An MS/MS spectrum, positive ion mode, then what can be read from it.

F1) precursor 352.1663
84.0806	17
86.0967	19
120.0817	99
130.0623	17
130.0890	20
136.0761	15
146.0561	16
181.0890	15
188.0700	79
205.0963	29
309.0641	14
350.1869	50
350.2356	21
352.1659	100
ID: Tentatively H-phe-trp-oh, NC(Cc1ccccc1)C(=O)NC(Cc1c[nH]c2ccccc12)C(=O)O or a related isomer (C20H21N3O3, [M+H]+). Class: Carboxylic acids and derivatives. RT 2.5 min.
Ranked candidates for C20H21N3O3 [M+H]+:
  H-phe-trp-oh, NC(Cc1ccccc1)C(=O)NC(Cc1c[nH]c2ccccc12)C(=O)O (0.31)
  something else (0.69)
Peak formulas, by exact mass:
  84.0806: C5H10N+
  86.0967: C5H12N+
  120.0817: C8H10N+
  136.0761: C8H10NO+
  146.0561: C4H8N3O3+
  188.0700: C11H10NO2+
  205.0963: C11H13N2O2+
  352.1659: C20H22N3O3+ (precursor)

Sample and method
Organism or sample type: Mus musculus
Mass spectrometer: Bruker impact HD (Q-TOF)
Sample metadata: time: embryonic day 17.5; material: cecum
Study: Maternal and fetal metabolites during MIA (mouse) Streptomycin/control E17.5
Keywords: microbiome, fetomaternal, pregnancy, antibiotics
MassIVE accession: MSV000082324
